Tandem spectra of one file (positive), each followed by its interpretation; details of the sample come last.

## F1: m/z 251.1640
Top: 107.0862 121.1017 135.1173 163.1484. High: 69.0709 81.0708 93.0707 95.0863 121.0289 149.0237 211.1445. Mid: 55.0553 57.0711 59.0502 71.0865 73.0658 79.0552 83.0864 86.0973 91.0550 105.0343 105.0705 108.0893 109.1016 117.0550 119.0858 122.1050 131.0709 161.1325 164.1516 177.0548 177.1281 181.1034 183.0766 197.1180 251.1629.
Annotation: By mass alone: 163.1484 C12H19+, 161.1325 C12H17+, 135.1173 C10H15+, 131.0709 C6H11O3+, 121.1017 C9H13+, 119.0858 C9H11+, 117.0550 C5H9O3+, 109.1016 C8H13+, 107.0862 C8H11+, 105.0705 C8H9+, 95.0863 C7H11+, 93.0707 C7H9+, 91.0550 C7H7+, 86.0973 C5H12N+, 83.0864 C6H11+, 81.0708 C6H9+, 79.0552 C6H7+. Elutes at 12.9 min.

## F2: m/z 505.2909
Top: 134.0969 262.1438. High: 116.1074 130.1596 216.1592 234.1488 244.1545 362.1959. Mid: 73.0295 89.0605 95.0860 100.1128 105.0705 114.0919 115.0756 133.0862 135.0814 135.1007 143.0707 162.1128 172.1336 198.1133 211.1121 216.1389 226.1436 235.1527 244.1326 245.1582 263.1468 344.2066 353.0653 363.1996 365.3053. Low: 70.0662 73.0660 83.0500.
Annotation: Tentative formulas, best first: C27H41N2O7+ 0.47. By mass alone: 172.1336 C9H18NO2+, 162.1128 C7H16NO3+, 135.0814 C9H11O+, 134.0969 C9H12N+, 133.0862 C6H13O3+, 130.1596 C8H20N+, 116.1074 C6H14NO+, 115.0756 C6H11O2+, 114.0919 C6H12NO+, 105.0705 C8H9+, 100.1128 C6H14N+, 95.0860 C7H11+, 89.0605 C4H9O2+. Elutes at 12.9 min.

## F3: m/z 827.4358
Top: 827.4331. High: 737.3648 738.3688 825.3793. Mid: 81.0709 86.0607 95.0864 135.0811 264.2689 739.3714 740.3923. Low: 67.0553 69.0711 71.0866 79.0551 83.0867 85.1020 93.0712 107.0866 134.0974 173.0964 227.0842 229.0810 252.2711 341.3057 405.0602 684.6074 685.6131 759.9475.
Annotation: By mass alone: 135.0811 C9H11O+, 134.0974 C9H12N+, 95.0864 C7H11+, 86.0607 C4H8NO+, 85.1020 C6H13+. Elutes at 12.9 min.

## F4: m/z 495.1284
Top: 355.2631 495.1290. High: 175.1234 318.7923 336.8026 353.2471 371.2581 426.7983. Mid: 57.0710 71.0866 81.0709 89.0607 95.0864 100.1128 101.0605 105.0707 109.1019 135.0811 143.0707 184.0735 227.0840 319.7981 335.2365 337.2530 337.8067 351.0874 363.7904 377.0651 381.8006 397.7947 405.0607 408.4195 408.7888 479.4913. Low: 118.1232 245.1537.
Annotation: By mass alone: 135.0811 C9H11O+, 118.1232 C6H16NO+, 109.1019 C8H13+, 105.0707 C8H9+, 101.0605 C5H9O2+, 100.1128 C6H14N+, 95.0864 C7H11+, 89.0607 C4H9O2+. Elutes at 13.0 min.

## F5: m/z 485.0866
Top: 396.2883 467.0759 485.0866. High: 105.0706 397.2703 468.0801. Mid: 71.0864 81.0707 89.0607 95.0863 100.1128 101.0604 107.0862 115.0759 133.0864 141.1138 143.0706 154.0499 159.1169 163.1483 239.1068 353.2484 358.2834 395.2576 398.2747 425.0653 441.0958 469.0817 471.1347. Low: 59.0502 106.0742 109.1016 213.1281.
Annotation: Ion formula probably C27H17O9+. Elutes at 13.0 min.

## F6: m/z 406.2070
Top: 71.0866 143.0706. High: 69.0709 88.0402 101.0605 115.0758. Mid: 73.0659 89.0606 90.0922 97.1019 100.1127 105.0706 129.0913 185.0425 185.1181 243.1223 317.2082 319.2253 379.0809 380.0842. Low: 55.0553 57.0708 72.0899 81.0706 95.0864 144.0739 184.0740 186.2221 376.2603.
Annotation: By mass alone: 129.0913 C7H13O2+, 115.0758 C6H11O2+, 105.0706 C8H9+, 101.0605 C5H9O2+, 100.1127 C6H14N+, 97.1019 C7H13+, 90.0922 C4H12NO+, 89.0606 C4H9O2+, 88.0402 C3H6NO2+. Elutes at 13.0 min.

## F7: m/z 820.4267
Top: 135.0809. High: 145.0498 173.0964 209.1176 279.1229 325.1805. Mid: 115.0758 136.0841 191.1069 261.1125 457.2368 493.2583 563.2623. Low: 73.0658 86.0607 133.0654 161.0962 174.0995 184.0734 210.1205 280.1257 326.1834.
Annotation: By mass alone: 135.0809 C9H11O+, 115.0758 C6H11O2+. Elutes at 13.0 min.

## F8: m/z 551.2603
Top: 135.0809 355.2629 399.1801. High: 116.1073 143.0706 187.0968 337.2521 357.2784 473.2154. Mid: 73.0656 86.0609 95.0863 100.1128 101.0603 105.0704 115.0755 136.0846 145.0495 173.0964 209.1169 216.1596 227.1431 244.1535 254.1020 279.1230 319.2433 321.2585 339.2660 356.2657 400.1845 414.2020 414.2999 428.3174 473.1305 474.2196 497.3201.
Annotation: Tentative formulas, best first: C28H43N2O5S2+ 0.30. Mass differences fit C6H6 to 473.2154. By mass alone: 135.0809 C9H11O+, 116.1073 C6H14NO+, 105.0704 C8H9+, 101.0603 C5H9O2+, 100.1128 C6H14N+, 95.0863 C7H11+, 86.0609 C4H8NO+, 73.0656 C4H9O+. Elutes at 13.1 min.

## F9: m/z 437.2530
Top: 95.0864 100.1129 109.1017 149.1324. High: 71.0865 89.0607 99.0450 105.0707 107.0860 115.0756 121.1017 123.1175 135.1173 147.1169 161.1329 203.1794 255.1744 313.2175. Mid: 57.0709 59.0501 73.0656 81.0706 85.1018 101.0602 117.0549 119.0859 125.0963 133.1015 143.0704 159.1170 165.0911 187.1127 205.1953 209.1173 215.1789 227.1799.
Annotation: Ion formula probably C24H37O7+. Elutes at 13.1 min.
Fragment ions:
313.2175 = C21H29O2+
255.1744 = C18H23O+
227.1799 = C17H23+
209.1173 = C12H17O3+
205.1953 = C15H25+
203.1794 = C15H23+
187.1127 = C13H15O+
165.0911 = C10H13O2+
161.1329 = C12H17+
159.1170 = C12H15+
149.1324 = C11H17+
147.1169 = C11H15+
135.1173 = C10H15+
133.1015 = C10H13+
125.0963 = C8H13O+
123.1175 = C9H15+
121.1017 = C9H13+
119.0859 = C9H11+
117.0549 = C5H9O3+
115.0756 = C6H11O2+
109.1017 = C8H13+
107.0860 = C8H11+
105.0707 = C8H9+
101.0602 = C5H9O2+
99.0450 = C5H7O2+
95.0864 = C7H11+
85.1018 = C6H13+
81.0706 = C6H9+
73.0656 = C4H9O+
71.0865 = C5H11+
59.0501 = C3H7O+
57.0709 = C4H9+

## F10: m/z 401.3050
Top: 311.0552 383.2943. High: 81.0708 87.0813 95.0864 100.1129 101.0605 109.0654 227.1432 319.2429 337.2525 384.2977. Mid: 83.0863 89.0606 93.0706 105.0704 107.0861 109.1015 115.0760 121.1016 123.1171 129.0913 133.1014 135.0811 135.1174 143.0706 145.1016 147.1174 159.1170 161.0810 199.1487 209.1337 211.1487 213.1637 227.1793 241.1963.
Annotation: [M+H-2H2O]+ of C26H44O5; probably CCOC(=O)CCC(C)C1CCC2C3C(O)CC4CC(O)CCC4(C)C3CC(O)C12C or a near isomer. Class: Steroids and steroid derivatives. Elutes at 13.1 min.
Structure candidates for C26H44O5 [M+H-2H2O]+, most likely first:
CCOC(=O)CCC(C)C1CCC2C3C(O)CC4CC(O)CCC4(C)C3CC(O)C12C: 0.18
none of these: 0.82
Fragment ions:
383.2943 = C26H39O2+ (loss of H2O)
337.2525 = C24H33O+ (loss of C2H8O2)
319.2429 = C24H31+ (loss of C2H10O3)
241.1963 = C18H25+
227.1793 = C17H23+
227.1432 = C16H19O+
213.1637 = C16H21+
211.1487 = C16H19+
209.1337 = C16H17+
199.1487 = C15H19+
159.1170 = C12H15+
147.1174 = C11H15+
145.1016 = C11H13+
135.1174 = C10H15+
135.0811 = C9H11O+
133.1014 = C10H13+
129.0913 = C7H13O2+
123.1171 = C9H15+
121.1016 = C9H13+
115.0760 = C6H11O2+
109.1015 = C8H13+
109.0654 = C7H9O+
107.0861 = C8H11+
105.0704 = C8H9+
101.0605 = C5H9O2+
95.0864 = C7H11+
93.0706 = C7H9+
87.0813 = C5H11O+
83.0863 = C6H11+
81.0708 = C6H9+

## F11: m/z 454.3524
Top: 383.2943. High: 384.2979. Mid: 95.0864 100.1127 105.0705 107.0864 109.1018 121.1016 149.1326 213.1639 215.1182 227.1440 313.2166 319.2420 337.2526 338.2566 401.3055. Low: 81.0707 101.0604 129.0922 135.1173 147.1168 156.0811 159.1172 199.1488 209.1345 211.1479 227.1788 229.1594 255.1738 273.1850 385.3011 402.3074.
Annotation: [M+NH4]+ of C26H44O5; probably CCOC(=O)CCC(C)C1CCC2C3C(O)CC4CC(O)CCC4(C)C3CC(O)C12C or a near isomer. Elutes at 13.1 min.
Structure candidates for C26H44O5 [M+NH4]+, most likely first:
CCOC(=O)CCC(C)C1CCC2C3C(O)CC4CC(O)CCC4(C)C3CC(O)C12C: 0.46
CCOC(=O)CCC(C)C1CCC2C3C(O)C(O)C4CC(O)CCC4(C)C3CCC12C: 0.05
CCC1C(O)C2C(CCC3(C)C2CC(O)C3C(C)CCC(=O)O)C2(C)CCC(O)CC12: 0.04
CCC1(O)CC2CC(O)CCC2(C)C2CC(O)C3(C)C(C(C)CCC(=O)O)CCC3C21: 0.04
none of these: 0.41
Fragment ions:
401.3055 = C26H41O3+ (loss of 2 H2O + NH3)
383.2943 = C26H39O2+ (loss of H9NO3)
337.2526 = C24H33O+
227.1440 = C16H19O+
213.1639 = C16H21+
211.1479 = C16H19+
159.1172 = C12H15+
149.1326 = C11H17+
147.1168 = C11H15+
135.1173 = C10H15+
121.1016 = C9H13+
109.1018 = C8H13+
107.0864 = C8H11+
105.0705 = C8H9+
101.0604 = C5H9O2+
95.0864 = C7H11+

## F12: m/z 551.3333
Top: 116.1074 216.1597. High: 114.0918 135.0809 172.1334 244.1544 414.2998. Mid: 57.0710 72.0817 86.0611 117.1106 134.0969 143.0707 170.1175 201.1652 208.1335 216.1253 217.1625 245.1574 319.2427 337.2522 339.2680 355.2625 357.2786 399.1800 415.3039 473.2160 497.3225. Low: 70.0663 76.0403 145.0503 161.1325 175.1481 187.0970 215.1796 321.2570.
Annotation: Ion formula probably C32H48NaO6+. This ion alone may not settle the call. Much of the strong signal is not assigned to this ion. Elutes at 13.1 min.

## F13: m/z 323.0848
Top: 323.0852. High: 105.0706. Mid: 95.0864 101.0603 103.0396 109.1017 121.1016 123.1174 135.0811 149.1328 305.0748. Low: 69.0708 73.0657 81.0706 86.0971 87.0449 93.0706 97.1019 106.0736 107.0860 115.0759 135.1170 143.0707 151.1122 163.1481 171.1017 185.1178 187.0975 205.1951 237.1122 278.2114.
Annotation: Tentative formulas, best first: C12H16N2NaO7+ 0.87. Top candidate: [M+Na]+ of C12H16N2O7. If C12H16N2NaO7+: fragments: 305.0748 C12H14N2NaO6+, 187.0975 C9H15O4+, 171.1017 C9H15O3+, 151.1122 C10H15O+, 135.1170 C10H15+, 135.0811 C9H11O+, 123.1174 C9H15+, 121.1016 C9H13+, 115.0759 C6H11O2+, 109.1017 C8H13+, 107.0860 C8H11+, 105.0706 C8H9+, 103.0396 C4H7O3+, 101.0603 C5H9O2+, 97.1019 C7H13+, 95.0864 C7H11+, 87.0449 C4H7O2+, 86.0971 C5H12N+, 81.0706 C6H9+, 73.0657 C4H9O+, 69.0708 C5H9+. Mass differences fit H2O to 305.0748. Elutes at 13.2 min.

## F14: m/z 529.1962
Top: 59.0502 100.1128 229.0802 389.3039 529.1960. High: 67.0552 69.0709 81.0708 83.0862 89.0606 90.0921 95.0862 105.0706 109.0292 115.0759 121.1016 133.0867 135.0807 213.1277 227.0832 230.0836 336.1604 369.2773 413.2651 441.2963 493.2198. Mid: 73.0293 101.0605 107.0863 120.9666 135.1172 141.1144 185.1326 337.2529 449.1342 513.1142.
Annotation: By mass alone: 135.1172 C10H15+, 135.0807 C9H11O+, 133.0867 C6H13O3+, 121.1016 C9H13+, 115.0759 C6H11O2+, 109.0292 C6H5O2+, 107.0863 C8H11+, 105.0706 C8H9+, 101.0605 C5H9O2+, 100.1128 C6H14N+, 95.0862 C7H11+, 90.0921 C4H12NO+, 89.0606 C4H9O2+, 83.0862 C6H11+, 81.0708 C6H9+, 73.0293 C3H5O2+. Commonly read as 133.0867 (polyethylene glycol unit), 89.0606 (polyethylene glycol unit), though other structures fit. Elutes at 13.2 min.

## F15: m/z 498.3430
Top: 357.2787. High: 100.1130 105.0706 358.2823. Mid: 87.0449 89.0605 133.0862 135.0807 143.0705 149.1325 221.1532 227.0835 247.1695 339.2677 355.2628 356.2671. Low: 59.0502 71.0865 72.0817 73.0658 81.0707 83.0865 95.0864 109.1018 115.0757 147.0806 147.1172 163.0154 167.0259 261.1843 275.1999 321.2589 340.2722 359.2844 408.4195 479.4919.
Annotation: Ion formula probably C27H48NO7+. Elutes at 13.2 min.
Fragment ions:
357.2787 = C24H37O2+
355.2628 = C24H35O2+
321.2589 = C24H33+
247.1695 = C16H23O2+
149.1325 = C11H17+
147.1172 = C11H15+
135.0807 = C9H11O+
115.0757 = C6H11O2+
105.0706 = C8H9+
95.0864 = C7H11+
87.0449 = C4H7O2+
71.0865 = C5H11+
59.0502 = C3H7O+

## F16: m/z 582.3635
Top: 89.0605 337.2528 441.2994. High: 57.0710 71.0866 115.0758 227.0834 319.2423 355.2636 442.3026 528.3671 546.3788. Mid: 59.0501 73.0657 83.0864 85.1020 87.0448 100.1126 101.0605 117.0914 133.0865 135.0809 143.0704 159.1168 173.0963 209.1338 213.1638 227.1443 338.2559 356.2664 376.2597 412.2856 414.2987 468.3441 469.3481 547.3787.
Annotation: Ion formula probably C31H52NO9+. Elutes at 13.2 min.
Fragment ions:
528.3671 = C29H52O8+•
468.3441 = C27H48O6+•
355.2636 = C24H35O2+
319.2423 = C24H31+
227.1443 = C16H19O+
213.1638 = C16H21+
209.1338 = C16H17+
173.0963 = C12H13O+
159.1168 = C12H15+
135.0809 = C9H11O+
117.0914 = C6H13O2+
115.0758 = C6H11O2+
101.0605 = C5H9O2+
100.1126 = C6H14N+
87.0448 = C4H7O2+
85.1020 = C6H13+
83.0864 = C6H11+
73.0657 = C4H9O+
71.0866 = C5H11+
59.0501 = C3H7O+
57.0710 = C4H9+

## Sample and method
Organism: Fusarium fujikuroi
Acquired on: Q Exactive
Study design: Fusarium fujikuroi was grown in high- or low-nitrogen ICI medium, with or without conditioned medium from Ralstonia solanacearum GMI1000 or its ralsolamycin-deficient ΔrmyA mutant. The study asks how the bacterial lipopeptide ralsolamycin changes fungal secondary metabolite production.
This injection: medium: high-nitrogen ICI medium (60 mM NH4NO3); treatment: conditioned medium of R. solanacearum GMI1000 (ralsolamycin producer); material: culture extract
Dataset: Fusarium
Keywords: Co-Culture 10% ICI 100% ICI
